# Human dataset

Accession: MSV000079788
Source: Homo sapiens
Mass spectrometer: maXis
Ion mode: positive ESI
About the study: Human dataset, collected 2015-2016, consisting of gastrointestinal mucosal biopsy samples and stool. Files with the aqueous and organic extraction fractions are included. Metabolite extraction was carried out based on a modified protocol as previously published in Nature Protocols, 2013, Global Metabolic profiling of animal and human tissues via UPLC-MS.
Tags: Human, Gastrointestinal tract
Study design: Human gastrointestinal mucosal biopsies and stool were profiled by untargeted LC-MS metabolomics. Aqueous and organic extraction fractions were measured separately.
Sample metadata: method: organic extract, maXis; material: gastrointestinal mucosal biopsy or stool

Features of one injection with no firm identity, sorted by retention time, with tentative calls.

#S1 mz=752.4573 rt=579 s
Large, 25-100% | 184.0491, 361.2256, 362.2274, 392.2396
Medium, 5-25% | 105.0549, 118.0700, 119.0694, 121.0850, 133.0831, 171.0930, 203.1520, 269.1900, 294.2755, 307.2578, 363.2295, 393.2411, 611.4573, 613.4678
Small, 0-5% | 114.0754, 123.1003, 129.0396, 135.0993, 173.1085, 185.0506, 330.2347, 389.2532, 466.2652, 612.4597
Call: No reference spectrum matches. Formula: undetermined. By mass alone: 121.0850 C5H13O3+, 119.0694 C5H11O3+, 105.0549 C4H9O3+.

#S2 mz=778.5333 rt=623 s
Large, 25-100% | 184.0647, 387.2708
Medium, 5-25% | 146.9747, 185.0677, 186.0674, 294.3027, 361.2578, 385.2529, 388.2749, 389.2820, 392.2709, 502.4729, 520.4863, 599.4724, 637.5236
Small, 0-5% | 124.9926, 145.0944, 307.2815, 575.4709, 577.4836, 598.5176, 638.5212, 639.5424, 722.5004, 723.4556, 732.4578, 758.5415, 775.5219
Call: Probably PC 34:3, C42H78NO8P, as [M+Na]+. This ion alone may not settle the call.
Peak assignments: 520.4863 = C37H62N+; 637.5236 = C37H75NaO4P+

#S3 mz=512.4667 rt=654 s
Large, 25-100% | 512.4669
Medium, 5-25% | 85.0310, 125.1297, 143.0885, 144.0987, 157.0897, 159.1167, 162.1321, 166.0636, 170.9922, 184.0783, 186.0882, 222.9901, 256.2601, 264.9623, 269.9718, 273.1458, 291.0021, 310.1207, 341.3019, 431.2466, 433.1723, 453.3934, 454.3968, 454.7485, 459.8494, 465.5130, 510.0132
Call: Tentative composition C31H62NO4+.

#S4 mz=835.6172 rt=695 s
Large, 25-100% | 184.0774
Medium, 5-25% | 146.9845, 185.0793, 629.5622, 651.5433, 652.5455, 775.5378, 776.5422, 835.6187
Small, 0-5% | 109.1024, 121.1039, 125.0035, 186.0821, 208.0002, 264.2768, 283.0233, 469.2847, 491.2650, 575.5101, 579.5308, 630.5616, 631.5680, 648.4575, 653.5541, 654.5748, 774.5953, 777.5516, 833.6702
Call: Tentative composition C44H88N2O10P+. This ion alone may not settle the call.

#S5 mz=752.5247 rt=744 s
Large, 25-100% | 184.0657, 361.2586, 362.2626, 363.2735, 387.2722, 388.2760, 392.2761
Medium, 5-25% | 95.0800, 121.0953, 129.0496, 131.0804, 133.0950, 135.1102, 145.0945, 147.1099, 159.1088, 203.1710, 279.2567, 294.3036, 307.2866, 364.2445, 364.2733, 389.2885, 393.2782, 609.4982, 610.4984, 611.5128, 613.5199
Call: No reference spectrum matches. Formula: undetermined. By mass alone: 131.0804 C5H11N2O2+.

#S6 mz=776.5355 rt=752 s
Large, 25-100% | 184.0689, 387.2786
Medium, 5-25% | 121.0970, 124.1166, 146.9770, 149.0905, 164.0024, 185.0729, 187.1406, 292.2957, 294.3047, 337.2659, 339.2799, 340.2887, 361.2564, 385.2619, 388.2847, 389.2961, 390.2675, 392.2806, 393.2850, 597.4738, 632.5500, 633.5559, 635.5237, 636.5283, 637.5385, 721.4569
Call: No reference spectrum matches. Formula: undetermined. By mass alone: 149.0905 C5H13N2O3+.
